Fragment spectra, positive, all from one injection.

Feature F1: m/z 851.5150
big peaks at m/z 123.0806.
mid-size peaks at m/z 81.0704 [C6H9+],93.0704 [C7H9+],95.0495 [C6H7O+],95.0860 [C7H11+],99.0445 [C5H7O2+],105.0702 [C8H9+],107.0859 [C8H11+],109.1016 [C8H13+],119.0857 [C9H11+],121.0648 [C8H9O+],121.1014,127.0753 [C7H11O2+],133.1012,135.0805 [C9H11O+],137.0960 [C9H13O+],145.1012,147.1167,149.0960 [C10H13O+],159.1168 [C12H15+],161.1325 [C12H17+],163.1116 [C11H15O+].
small peaks at m/z 79.0548 [C6H7+],81.0340 [C5H5O+],91.0547 [C7H7+],109.0651 [C7H9O+],131.0857,135.1170 [C10H15+],147.0806 [C10H11O+],171.1162 [C13H15+],173.1325 [C13H17+],175.1116 [C12H15O+],177.1273 [C12H17O+],189.1273 [C13H17O+],199.1481 [C15H19+],369.2425 [C24H33O3+].
Best ion formula, uncertain: C46H75O14+. Estimated probability 0.76. Eluted at 9.2 min.

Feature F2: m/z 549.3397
big peaks at m/z 549.3376 [C29H50NaO8+ precursor].
mid-size peaks at m/z 104.1074,283.1151 [C12H20NaO6+].
small peaks at m/z 79.0548,81.0705 [C6H9+],93.0704 [C7H9+],95.0496,95.0861 [C7H11+],105.0703 [C8H9+],105.1107,107.0859 [C8H11+],109.1014 [C8H13+],119.0858 [C9H11+],121.1014,123.0805,125.0963,131.0856,132.1019,133.1007,145.1012,147.1168,159.1167 [C12H15+],221.1146 [C11H18NaO3+],223.0938 [C10H16NaO4+],241.1044 [C10H18NaO5+],265.1041 [C12H18NaO5+],289.2140,487.3392 [C28H48NaO5+ loss of CH2O3],531.3237.
Likely formula C29H50O8 ([M+Na]+, ion C29H50NaO8+). Another ion of the same compound would help confirm this. Estimated probability 0.85. Eluted at 9.6 min.

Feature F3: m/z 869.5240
big peaks at m/z 123.0806.
mid-size peaks at m/z 81.0705 [C6H9+],93.0704 [C7H9+],95.0860 [C7H11+],99.0445 [C5H7O2+],105.0703 [C8H9+],107.0859 [C8H11+],109.1015 [C8H13+],119.0857 [C9H11+],121.1013,127.0755 [C7H11O2+],133.1012,135.0805 [C9H11O+],137.0961 [C9H13O+],145.1012,147.1168,149.0961 [C10H13O+],159.1167 [C12H15+],163.1116 [C11H15O+],369.2420 [C24H33O3+].
small peaks at m/z 79.0548 [C6H7+],81.0341 [C5H5O+],91.0548 [C7H7+],95.0496 [C6H7O+],107.0495 [C7H7O+],109.0651 [C7H9O+],121.0650 [C8H9O+],131.0856,135.1169 [C10H15+],139.0752 [C8H11O2+],161.1324 [C12H17+],167.0705 [C9H11O3+],173.1325 [C13H17+],175.1117 [C12H15O+],177.1273 [C12H17O+],247.1690 [C16H23O2+].
Best ion formula, uncertain: C46H77O15+. Another ion of the same compound would help confirm this. Estimated probability 0.68. Eluted at 9.2 min.

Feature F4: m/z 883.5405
big peaks at m/z 123.0806.
mid-size peaks at m/z 93.0704 [C7H9+],95.0860 [C7H11+],99.0444 [C5H7O2+],105.0702 [C8H9+],107.0859 [C8H11+],119.0857 [C9H11+],121.0649 [C8H9O+],127.0755 [C7H11O2+],133.1012,135.0805 [C9H11O+],145.1012,149.0961 [C10H13O+],163.1117 [C11H15O+],369.2422 [C24H33O3+].
small peaks at m/z 79.0548 [C6H7+],81.0705 [C6H9+],91.0547 [C7H7+],95.0496 [C6H7O+],107.0495 [C7H7O+],109.0651 [C7H9O+],109.1015 [C8H13+],121.1014,131.0705 [C6H11O3+],131.0854,137.0961 [C9H13O+],139.0754 [C8H11O2+],147.0804 [C10H11O+],147.1169,159.1167 [C12H15+],173.1324 [C13H17+],175.1118 [C12H15O+],177.1271 [C12H17O+],181.0864 [C10H13O3+],189.1272 [C13H17O+],247.1693 [C16H23O2+].
Best ion formula, uncertain: C47H79O15+. Estimated probability 0.75. Eluted at 9.4 min.

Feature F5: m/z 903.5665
big peaks at m/z 123.0806.
mid-size peaks at m/z 95.0860 [C7H11+],99.0445 [C5H7O2+],107.0859 [C8H11+],127.0755 [C7H11O2+],163.1117 [C11H15O+],291.1951 [C18H27O3+].
small peaks at m/z 81.0705 [C6H9+],93.0704 [C7H9+],95.0496 [C6H7O+],105.0703 [C8H9+],107.0496 [C7H7O+],109.0652 [C7H9O+],109.1016 [C8H13+],119.0858 [C9H11+],121.0650 [C8H9O+],121.1014,131.0704 [C6H11O3+],131.0856,133.1013,135.1169 [C10H15+],139.0754 [C8H11O2+],145.1012,147.1168,149.0962 [C10H13O+],149.1325 [C11H17+],159.1168 [C12H15+],161.1325 [C12H17+],173.1324 [C13H17+],175.1117 [C12H15O+],175.1480 [C13H19+],181.0862 [C10H13O3+],199.1483 [C15H19+],219.1379 [C14H19O2+],247.1692 [C16H23O2+],273.1850 [C18H25O2+].
Best ion formula, uncertain: C47H83O16+. Another ion of the same compound would help confirm this. Estimated probability 0.71. Eluted at 9.6 min.

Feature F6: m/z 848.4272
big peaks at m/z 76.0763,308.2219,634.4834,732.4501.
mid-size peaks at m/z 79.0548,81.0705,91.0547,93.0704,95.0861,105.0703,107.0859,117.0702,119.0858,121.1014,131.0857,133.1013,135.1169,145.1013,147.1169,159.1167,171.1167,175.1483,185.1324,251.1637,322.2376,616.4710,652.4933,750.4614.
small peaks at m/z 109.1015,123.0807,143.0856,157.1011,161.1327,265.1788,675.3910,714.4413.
Low-mass fragments fit 171.1167 C13H15+, 161.1327 C12H17+, 159.1167 C12H15+, 157.1011 C12H13+, 143.0856 C11H11+, 135.1169 C10H15+, 119.0858 C9H11+, 117.0702 C9H9+, 109.1015 C8H13+, 107.0859 C8H11+, 105.0703 C8H9+, 95.0861 C7H11+, 93.0704 C7H9+, 91.0547 C7H7+, 81.0705 C6H9+, 79.0548 C6H7+, 76.0763 C3H10NO+. Eluted at 9.5 min.

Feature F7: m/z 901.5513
big peaks at m/z 123.0806.
mid-size peaks at m/z 93.0704 [C7H9+],95.0860 [C7H11+],99.0446 [C5H7O2+],105.0703 [C8H9+],107.0859 [C8H11+],119.0858 [C9H11+],121.0650 [C8H9O+],121.1014,127.0755 [C7H11O2+],135.0805 [C9H11O+],145.1012,149.0960 [C10H13O+],163.1118 [C11H15O+],369.2428 [C24H33O3+].
small peaks at m/z 79.0549 [C6H7+],81.0340 [C5H5O+],81.0705 [C6H9+],95.0496 [C6H7O+],107.0496 [C7H7O+],109.0651 [C7H9O+],109.1016 [C8H13+],131.0705 [C6H11O3+],131.0855,133.1013,137.0961 [C9H13O+],139.0753 [C8H11O2+],147.0806 [C10H11O+],147.1169,159.1168 [C12H15+],173.1322 [C13H17+],175.1119 [C12H15O+],177.1275 [C12H17O+],189.1272 [C13H17O+],191.1429 [C13H19O+],247.1692 [C16H23O2+].
Best ion formula, uncertain: C47H81O16+. Estimated probability 0.73. Eluted at 9.5 min.

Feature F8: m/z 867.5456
big peaks at m/z 123.0807,371.2581 [C24H35O3+].
mid-size peaks at m/z 93.0703 [C7H9+],95.0860 [C7H11+],99.0445 [C5H7O2+],107.0859 [C8H11+],119.0857 [C9H11+],127.0755 [C7H11O2+],145.1012,149.0962 [C10H13O+],151.1118 [C10H15O+],173.1326 [C13H17+],175.1119 [C12H15O+],189.1272 [C13H17O+],191.1430 [C13H19O+],229.1586 [C16H21O+],235.1692 [C15H23O2+].
small peaks at m/z 79.0549 [C6H7+],81.0705 [C6H9+],105.0703 [C8H9+],107.0494 [C7H7O+],109.1015 [C8H13+],121.0649 [C8H9O+],121.1013,131.0706 [C6H11O3+],131.0854,133.1013,135.1170 [C10H15+],137.0962 [C9H13O+],147.1168,159.1168 [C12H15+],161.1326 [C12H17+],163.1116 [C11H15O+],177.1273 [C12H17O+],247.1693 [C16H23O2+],353.2475 [C24H33O2+].
Likely Dianemycin, COC1CCC(OC2CC(C3(C)CCC4(CC(O)C(C)C(C(C)C=C(C)C(=O)C(C)CC(C)C(=O)O)O4)O3)OC3(OC(C4OC(O)(CO)C(C)CC4C)CC3C)C2C)OC1C or a close isomer (C47H78O14, [M+H]+). Estimated probability 0.71. Eluted at 9.4 min.

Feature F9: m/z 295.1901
big peaks at m/z 81.0705 [C6H9+],95.0860 [C7H11+],277.2160,295.1902 [C17H27O4+ precursor].
mid-size peaks at m/z 79.0548 [C6H7+],83.0861 [C6H11+],91.0547 [C7H7+],93.0704 [C7H9+],97.1016 [C7H13+ loss of C10H14O4],99.0809 [C6H11O+ loss of C11H16O3],105.0702 [C8H9+ loss of C9H18O4],107.0859 [C8H11+ loss of C9H16O4],109.0651 [C7H9O+ loss of C10H18O3],109.1015 [C8H13+ loss of C9H14O4],119.0858 [C9H11+ loss of C8H16O4],121.1014,123.0806,125.0962 [C8H13O+ loss of C9H14O3],127.1119 [C8H15O+ loss of C9H12O3],131.0856,133.1012,135.1169 [C10H15+ loss of C7H12O4],145.1013,147.1168,149.1325 [C11H17+ loss of C6H10O4],151.1117 [C10H15O+ loss of C7H12O3],159.1167 [C12H15+ loss of C5H12O4],161.1324 [C12H17+ loss of C5H10O4],163.1117 [C11H15O+ loss of C6H12O3],173.1324 [C13H17+ loss of C4H10O4],177.1274 [C12H17O+ loss of C5H10O3],191.1430 [C13H19O+ loss of C4H8O3],193.1588 [C13H21O+ loss of C4H6O3],231.1743 [C16H23O+ loss of CH2O2 + H2O],259.2055,277.1799 [C17H25O3+ loss of H2O].
Best ion formula, uncertain: C17H27O4+. Estimated probability 0.73. Eluted at 9.3 min.

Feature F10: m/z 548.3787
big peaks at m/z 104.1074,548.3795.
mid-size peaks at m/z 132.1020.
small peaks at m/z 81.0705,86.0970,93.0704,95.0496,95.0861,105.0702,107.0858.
Low-mass fragments fit 132.1020 C6H14NO2+, 104.1074 C5H14NO+. Tentative formulas, best first: C28H54NO9+ (score 0.82, explains 100%). Eluted at 9.3 min.

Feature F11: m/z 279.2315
big peaks at m/z 81.0704 [C6H9+ loss of C12H22O2],93.0704 [C7H9+ loss of C11H22O2],95.0860 [C7H11+ loss of C11H20O2],107.0859 [C8H11+ loss of C10H20O2],109.1015 [C8H13+ loss of C10H18O2],279.2319 [C18H31O2+ precursor].
mid-size peaks at m/z 79.0548 [C6H7+],83.0861 [C6H11+ loss of C12H20O2],91.0547 [C7H7+ loss of C11H24O2],95.0496 [C6H7O+ loss of C12H24O],105.0702 [C8H9+ loss of C10H22O2],109.0651 [C7H9O+ loss of C11H22O],119.0857 [C9H11+ loss of C9H20O2],121.1014,123.0806,123.1170 [C9H15+ loss of C9H16O2],125.0962 [C8H13O+ loss of C10H18O],131.0856,133.1012,135.0804 [C9H11O+ loss of C9H20O],135.1168 [C10H15+ loss of C8H16O2],137.1325 [C10H17+ loss of C8H14O2],145.1011,147.1168,149.0961 [C10H13O+ loss of C8H18O],149.1324 [C11H17+ loss of C7H14O2],159.1168,161.1324 [C12H17+ loss of C6H14O2],163.1116 [C11H15O+ loss of C7H16O],173.1324.
small peaks at m/z 111.0808 [C7H11O+ loss of C11H20O],137.0962 [C9H13O+ loss of C9H18O],187.1481,243.2106 [C18H27+ loss of 2 H2O],261.1850,261.2212 [C18H29O+ loss of H2O].
Probably FA 18:3, C18H30O2, as [M+H]+. Estimated probability 0.81. Eluted at 9.2 min.

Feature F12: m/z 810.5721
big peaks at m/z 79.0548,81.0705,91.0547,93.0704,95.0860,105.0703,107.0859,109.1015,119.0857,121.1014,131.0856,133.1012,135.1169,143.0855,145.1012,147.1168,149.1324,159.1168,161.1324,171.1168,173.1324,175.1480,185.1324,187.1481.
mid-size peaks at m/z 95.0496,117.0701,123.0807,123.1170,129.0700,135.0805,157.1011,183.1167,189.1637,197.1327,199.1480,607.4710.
Low-mass fragments fit 173.1324 C13H17+, 171.1168 C13H15+, 161.1324 C12H17+, 159.1168 C12H15+, 157.1011 C12H13+, 149.1324 C11H17+, 143.0855 C11H11+, 135.1169 C10H15+, 135.0805 C9H11O+, 129.0700 C10H9+, 123.1170 C9H15+, 119.0857 C9H11+, 117.0701 C9H9+, 109.1015 C8H13+, 107.0859 C8H11+, 105.0703 C8H9+, 95.0860 C7H11+, 95.0496 C6H7O+, 93.0704 C7H9+, 91.0547 C7H7+, 81.0705 C6H9+, 79.0548 C6H7+. Eluted at 9.3 min.

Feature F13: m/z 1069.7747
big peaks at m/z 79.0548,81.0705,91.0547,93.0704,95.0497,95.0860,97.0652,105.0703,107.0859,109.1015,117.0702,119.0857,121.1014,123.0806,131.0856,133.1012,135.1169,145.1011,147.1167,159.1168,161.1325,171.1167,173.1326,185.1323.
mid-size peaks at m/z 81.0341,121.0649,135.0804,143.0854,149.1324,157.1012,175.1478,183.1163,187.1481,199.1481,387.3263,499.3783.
Low-mass fragments fit 173.1326 C13H17+, 171.1167 C13H15+, 161.1325 C12H17+, 159.1168 C12H15+, 157.1012 C12H13+, 149.1324 C11H17+, 143.0854 C11H11+, 135.1169 C10H15+, 135.0804 C9H11O+, 121.0649 C8H9O+, 119.0857 C9H11+, 117.0702 C9H9+, 109.1015 C8H13+, 107.0859 C8H11+, 105.0703 C8H9+, 97.0652 C6H9O+, 95.0860 C7H11+, 95.0497 C6H7O+, 93.0704 C7H9+, 91.0547 C7H7+, 81.0705 C6H9+, 81.0341 C5H5O+, 79.0548 C6H7+. Eluted at 9.3 min.

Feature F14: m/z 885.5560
big peaks at m/z 123.0806.
mid-size peaks at m/z 107.0859 [C8H11+],127.0755 [C7H11O2+],151.1118 [C10H15O+],175.1118 [C12H15O+],191.1429 [C13H19O+],229.1587 [C16H21O+],371.2579 [C24H35O3+].
small peaks at m/z 81.0705 [C6H9+],93.0703 [C7H9+],95.0860 [C7H11+],99.0445 [C5H7O2+],105.0703 [C8H9+],107.0495 [C7H7O+],109.0651 [C7H9O+],109.1015 [C8H13+],119.0858 [C9H11+],121.0650 [C8H9O+],121.1014,131.0704 [C6H11O3+],133.1012,137.0961 [C9H13O+],145.1012,147.1168,149.0961 [C10H13O+],159.1167 [C12H15+],161.1325 [C12H17+],163.1117 [C11H15O+],173.1325 [C13H17+],177.1272 [C12H17O+],181.0861 [C10H13O3+],189.1273 [C13H17O+],219.1376 [C14H19O2+],235.1691 [C15H23O2+],247.1693 [C16H23O2+],353.2473 [C24H33O2+].
Best ion formula, uncertain: C47H81O15+. Estimated probability 0.77. Eluted at 9.5 min.

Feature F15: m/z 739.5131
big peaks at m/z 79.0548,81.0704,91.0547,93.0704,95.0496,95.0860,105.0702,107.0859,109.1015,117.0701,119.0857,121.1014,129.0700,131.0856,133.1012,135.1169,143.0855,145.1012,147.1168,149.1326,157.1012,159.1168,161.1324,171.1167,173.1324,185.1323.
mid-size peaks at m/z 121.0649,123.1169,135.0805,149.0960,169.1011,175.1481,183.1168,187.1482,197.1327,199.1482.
Tentative formulas, best first: C45H71O8+ (score 0.70, explains 100%); C38H76O11P+ (score 0.08, explains 100%). If right, neutral C45H70O8, [M+H]+. Assuming C45H71O8+: peaks explained: 199.1482 C15H19+, 197.1327 C15H17+, 187.1482 C14H19+, 185.1323 C14H17+, 183.1168 C14H15+, 175.1481 C13H19+, 173.1324 C13H17+, 171.1167 C13H15+, 169.1011 C13H13+, 161.1324 C12H17+, 159.1168 C12H15+, 157.1012 C12H13+, 149.1326 C11H17+, 149.0960 C10H13O+, 143.0855 C11H11+, 135.1169 C10H15+, 135.0805 C9H11O+, 129.0700 C10H9+, 123.1169 C9H15+, 121.0649 C8H9O+, 119.0857 C9H11+, 117.0701 C9H9+, 109.1015 C8H13+, 107.0859 C8H11+, 105.0702 C8H9+, 95.0860 C7H11+, 95.0496 C6H7O+, 93.0704 C7H9+, 91.0547 C7H7+, 81.0704 C6H9+, 79.0548 C6H7+. Eluted at 9.3 min.

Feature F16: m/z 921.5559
big peaks at m/z 79.0548 [C6H7+],81.0341 [C5H5O+],81.0705 [C6H9+],91.0547 [C7H7+],93.0704 [C7H9+],95.0496 [C6H7O+],105.0702 [C8H9+],107.0495 [C7H7O+],107.0858 [C8H11+],109.0651 [C7H9O+],121.0649 [C8H9O+],123.0806,127.0755 [C7H11O2+],145.1012,149.0961 [C10H13O+],163.1117 [C11H15O+].
mid-size peaks at m/z 83.0498 [C5H7O+],83.0861 [C6H11+],95.0860 [C7H11+],97.0653 [C6H9O+],111.0807 [C7H11O+],119.0857 [C9H11+],121.1013,125.0599 [C7H9O2+],125.0962 [C8H13O+],131.0856,133.1011,135.0805 [C9H11O+],137.0598 [C8H9O2+],151.1119 [C10H15O+],159.1169 [C12H15+],161.0961 [C11H13O+],175.1117 [C12H15O+],191.1430 [C13H19O+],371.2576 [C24H35O3+],372.2615.
Best ion formula, uncertain: C50H81O15+. Estimated probability 0.55. Eluted at 9.4 min.

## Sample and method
Source given for the study: environmental samples
Instrument: Q Exactive
Sample: extract: PPL solid-phase extraction; material: seawater dissolved organic matter; setting: sea foam
Study: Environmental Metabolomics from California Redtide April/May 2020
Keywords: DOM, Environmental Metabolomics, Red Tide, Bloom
